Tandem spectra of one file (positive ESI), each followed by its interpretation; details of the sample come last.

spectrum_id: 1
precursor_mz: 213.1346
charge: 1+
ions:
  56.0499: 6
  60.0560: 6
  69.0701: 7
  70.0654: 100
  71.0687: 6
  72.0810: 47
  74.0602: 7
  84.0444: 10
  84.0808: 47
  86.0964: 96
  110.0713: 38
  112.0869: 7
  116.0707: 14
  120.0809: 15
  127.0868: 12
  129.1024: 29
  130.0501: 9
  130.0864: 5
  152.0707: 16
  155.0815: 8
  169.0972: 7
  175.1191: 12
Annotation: Tentative composition C9H17N4O2+. Estimated probability 0.89. Eluted at 0.3 min.
Peak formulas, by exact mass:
- 175.1191 = C6H15N4O2+
- 169.0972 = C8H13N2O2+
- 155.0815 = C7H11N2O2+
- 152.0707 = C8H10NO2+
- 130.0864 = C6H12NO2+
- 129.1024 = C6H13N2O+
- 127.0868 = C6H11N2O+
- 120.0809 = C8H10N+
- 116.0707 = C5H10NO2+
- 112.0869 = C5H10N3+
- 110.0713 = C5H8N3+
- 86.0964 = C5H12N+
- 84.0808 = C5H10N+
- 84.0444 = C4H6NO+
- 74.0602 = C3H8NO+
- 72.0810 = C4H10N+
- 70.0654 = C4H8N+
- 69.0701 = C5H9+
- 56.0499 = C3H6N+

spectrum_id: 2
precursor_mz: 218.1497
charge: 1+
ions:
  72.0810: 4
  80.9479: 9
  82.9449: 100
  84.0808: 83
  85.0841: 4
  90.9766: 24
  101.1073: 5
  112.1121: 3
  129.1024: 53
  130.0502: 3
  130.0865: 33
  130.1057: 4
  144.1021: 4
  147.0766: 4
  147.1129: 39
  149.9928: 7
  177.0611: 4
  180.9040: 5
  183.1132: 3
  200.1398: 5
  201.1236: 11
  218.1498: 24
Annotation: Composition C9H20N3O3+; not identified further. Class: Carboxylic acids and derivatives. Estimated probability 0.99. Eluted at 0.2 min.
Peak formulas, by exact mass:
- 218.1498 = C9H20N3O3+ (precursor)
- 201.1236 = C9H17N2O3+
- 200.1398 = C9H18N3O2+
- 147.1129 = C6H15N2O2+
- 147.0766 = C5H11N2O3+
- 130.0865 = C6H12NO2+
- 129.1024 = C6H13N2O+
- 101.1073 = C5H13N2+
- 84.0808 = C5H10N+

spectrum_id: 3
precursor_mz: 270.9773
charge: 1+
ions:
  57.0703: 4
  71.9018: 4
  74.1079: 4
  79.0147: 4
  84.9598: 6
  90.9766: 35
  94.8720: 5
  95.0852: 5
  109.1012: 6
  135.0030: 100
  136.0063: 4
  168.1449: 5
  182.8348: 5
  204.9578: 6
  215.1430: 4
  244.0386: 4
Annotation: Formula: undetermined. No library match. Eluted at 4.8 min.

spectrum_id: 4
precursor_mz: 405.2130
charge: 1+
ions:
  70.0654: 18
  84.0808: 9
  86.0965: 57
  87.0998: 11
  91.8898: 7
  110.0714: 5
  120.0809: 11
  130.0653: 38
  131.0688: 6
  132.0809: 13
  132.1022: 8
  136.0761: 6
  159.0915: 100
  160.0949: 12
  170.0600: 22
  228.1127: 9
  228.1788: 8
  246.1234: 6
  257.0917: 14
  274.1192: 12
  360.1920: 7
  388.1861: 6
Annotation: Tentatively CC(C)CC(N)C(=O)NC(CO)C(=O)NC(Cc1c[nH]c2ccccc12)C(=O)O or a related isomer (C20H28N4O5, [M+H]+). Class: Polypeptides. Estimated probability 0.51. Eluted at 2.9 min.
Peak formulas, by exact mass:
- 388.1861 = C20H26N3O5+
- 360.1920 = C19H26N3O4+
- 274.1192 = C14H16N3O3+
- 257.0917 = C14H13N2O3+
- 246.1234 = C13H16N3O2+
- 228.1127 = C13H14N3O+
- 170.0600 = C11H8NO+
- 159.0915 = C10H11N2+
- 136.0761 = C8H10NO+
- 132.1022 = C6H14NO2+
- 132.0809 = C9H10N+
- 130.0653 = C9H8N+
- 120.0809 = C8H10N+
- 110.0714 = C5H8N3+
- 86.0965 = C5H12N+
- 84.0808 = C5H10N+
- 70.0654 = C4H8N+

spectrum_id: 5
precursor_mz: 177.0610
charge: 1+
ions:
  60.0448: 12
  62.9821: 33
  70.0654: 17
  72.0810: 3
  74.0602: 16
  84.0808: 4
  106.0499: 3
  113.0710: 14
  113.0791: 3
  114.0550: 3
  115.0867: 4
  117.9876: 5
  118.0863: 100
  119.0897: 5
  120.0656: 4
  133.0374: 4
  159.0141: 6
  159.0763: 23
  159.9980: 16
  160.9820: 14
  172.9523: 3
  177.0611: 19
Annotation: Formula: undetermined. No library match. Eluted at 0.2 min.

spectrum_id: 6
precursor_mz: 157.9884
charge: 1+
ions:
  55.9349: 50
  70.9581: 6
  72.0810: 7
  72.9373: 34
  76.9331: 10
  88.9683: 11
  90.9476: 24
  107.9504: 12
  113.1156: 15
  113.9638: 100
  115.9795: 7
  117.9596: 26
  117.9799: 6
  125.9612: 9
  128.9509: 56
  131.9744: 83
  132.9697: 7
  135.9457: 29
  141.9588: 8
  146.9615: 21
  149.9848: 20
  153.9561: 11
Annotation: Likely inorganic or metal-containing ion. Estimated probability 0.80. Eluted at 8.4 min.

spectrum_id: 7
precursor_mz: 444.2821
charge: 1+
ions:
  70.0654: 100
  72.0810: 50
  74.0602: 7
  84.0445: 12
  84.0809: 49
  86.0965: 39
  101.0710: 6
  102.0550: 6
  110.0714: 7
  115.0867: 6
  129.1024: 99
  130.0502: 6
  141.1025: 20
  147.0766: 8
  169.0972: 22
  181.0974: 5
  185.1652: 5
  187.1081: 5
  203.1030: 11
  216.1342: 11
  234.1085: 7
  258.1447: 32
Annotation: Tentative composition C20H38N5O6+. Estimated probability 0.63. Eluted at 0.5 min.
Peak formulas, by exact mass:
- 258.1447 = C11H20N3O4+
- 234.1085 = C8H16N3O5+
- 216.1342 = C9H18N3O3+
- 203.1030 = C8H15N2O4+
- 187.1081 = C8H15N2O3+
- 185.1652 = C10H21N2O+
- 181.0974 = C9H13N2O2+
- 169.0972 = C8H13N2O2+
- 147.0766 = C5H11N2O3+
- 141.1025 = C7H13N2O+
- 130.0502 = C5H8NO3+
- 129.1024 = C6H13N2O+
- 115.0867 = C5H11N2O+
- 110.0714 = C5H8N3+
- 102.0550 = C4H8NO2+
- 101.0710 = C4H9N2O+
- 86.0965 = C5H12N+
- 84.0809 = C5H10N+
- 84.0445 = C4H6NO+
- 74.0602 = C3H8NO+
- 72.0810 = C4H10N+
- 70.0654 = C4H8N+

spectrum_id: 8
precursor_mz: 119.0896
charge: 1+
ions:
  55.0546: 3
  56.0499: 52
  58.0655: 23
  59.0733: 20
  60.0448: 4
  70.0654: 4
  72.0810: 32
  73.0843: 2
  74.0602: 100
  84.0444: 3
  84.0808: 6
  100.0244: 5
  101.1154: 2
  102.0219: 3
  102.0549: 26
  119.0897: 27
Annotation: Formula: undetermined. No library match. Eluted at 0.2 min.

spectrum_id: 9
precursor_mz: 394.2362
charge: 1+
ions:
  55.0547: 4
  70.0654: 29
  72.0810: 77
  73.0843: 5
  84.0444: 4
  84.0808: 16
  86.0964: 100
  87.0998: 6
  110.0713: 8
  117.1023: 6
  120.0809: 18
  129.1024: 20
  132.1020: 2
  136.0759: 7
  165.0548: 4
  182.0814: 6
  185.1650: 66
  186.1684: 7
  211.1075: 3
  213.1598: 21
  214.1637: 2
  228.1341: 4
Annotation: Tentative composition C17H36N3O5S+. Another ion of the same compound would help confirm this. Estimated probability 0.56. Eluted at 2.4 min.
Peak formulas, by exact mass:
- 228.1341 = C10H18N3O3+
- 213.1598 = C11H21N2O2+
- 185.1650 = C10H21N2O+
- 182.0814 = C9H12NO3+
- 136.0759 = C8H10NO+
- 129.1024 = C6H13N2O+
- 120.0809 = C8H10N+
- 117.1023 = C5H13N2O+
- 110.0713 = C5H8N3+
- 86.0964 = C5H12N+
- 84.0808 = C5H10N+
- 72.0810 = C4H10N+
- 70.0654 = C4H8N+

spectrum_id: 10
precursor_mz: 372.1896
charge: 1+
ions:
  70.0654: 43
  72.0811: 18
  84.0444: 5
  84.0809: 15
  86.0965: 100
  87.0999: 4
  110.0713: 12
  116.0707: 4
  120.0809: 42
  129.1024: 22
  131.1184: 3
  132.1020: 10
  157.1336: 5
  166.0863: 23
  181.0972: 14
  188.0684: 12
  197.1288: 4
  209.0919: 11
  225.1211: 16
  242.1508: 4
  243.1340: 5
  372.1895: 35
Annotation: Tentatively Ala-Leu-Phe, CC(C)CC(NC(=O)C(C)N)C(=O)NC(Cc1ccccc1)C(=O)O or a related isomer (C18H27N3O4, [M+Na]+). Class: Polypeptides. Another ion of the same compound would help confirm this. Estimated probability 0.52. Eluted at 2.7 min.
Peak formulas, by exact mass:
- 372.1895 = C18H27N3NaO4+ (precursor)
- 243.1340 = C11H19N2O4+
- 225.1211 = C9H18N2NaO3+
- 209.0919 = C10H13N2O3+
- 188.0684 = C9H11NNaO2+
- 181.0972 = C9H13N2O2+
- 166.0863 = C9H12NO2+
- 157.1336 = C8H17N2O+
- 132.1020 = C6H14NO2+
- 129.1024 = C6H13N2O+
- 120.0809 = C8H10N+
- 116.0707 = C5H10NO2+
- 110.0713 = C5H8N3+
- 86.0965 = C5H12N+
- 84.0809 = C5H10N+
- 84.0444 = C4H6NO+
- 72.0811 = C4H10N+
- 70.0654 = C4H8N+

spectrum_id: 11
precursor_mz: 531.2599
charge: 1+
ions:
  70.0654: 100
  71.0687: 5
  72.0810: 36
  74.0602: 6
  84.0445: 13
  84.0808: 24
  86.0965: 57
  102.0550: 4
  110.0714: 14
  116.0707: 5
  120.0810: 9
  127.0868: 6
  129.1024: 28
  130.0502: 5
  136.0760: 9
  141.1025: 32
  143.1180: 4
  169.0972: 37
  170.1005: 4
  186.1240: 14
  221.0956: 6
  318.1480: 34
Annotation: Tentative composition C22H39N6O7S+. Estimated probability 0.70. Eluted at 2.3 min.
Peak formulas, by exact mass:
- 186.1240 = C8H16N3O2+
- 169.0972 = C8H13N2O2+
- 143.1180 = C7H15N2O+
- 141.1025 = C7H13N2O+
- 136.0760 = C8H10NO+
- 130.0502 = C5H8NO3+
- 129.1024 = C6H13N2O+
- 127.0868 = C6H11N2O+
- 120.0810 = C8H10N+
- 116.0707 = C5H10NO2+
- 110.0714 = C5H8N3+
- 102.0550 = C4H8NO2+
- 86.0965 = C5H12N+
- 84.0808 = C5H10N+
- 84.0445 = C4H6NO+
- 74.0602 = C3H8NO+
- 72.0810 = C4H10N+
- 70.0654 = C4H8N+
Structure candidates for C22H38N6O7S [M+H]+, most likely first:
- CSCCC(NC(=O)C(C)NC(=O)C1CCCN1C(=O)C(NC(=O)C(N)CC(N)=O)C(C)C)C(=O)O (in silico) 17%
- other 83%

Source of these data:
Source: Enterococcus faecalis
Acquired on: Q Exactive
Study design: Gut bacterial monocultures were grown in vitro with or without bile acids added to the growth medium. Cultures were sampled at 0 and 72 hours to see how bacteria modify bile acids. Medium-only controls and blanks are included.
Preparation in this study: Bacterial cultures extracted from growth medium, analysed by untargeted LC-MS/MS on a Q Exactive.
Time: 72 h
Treatment: no bile acids (control)
Material: bacterial culture
Strain: G000007785 | Enterococcus faecalis TX0104
Title: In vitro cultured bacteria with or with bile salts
Tags: Bile acids, Mono-culture
Accession: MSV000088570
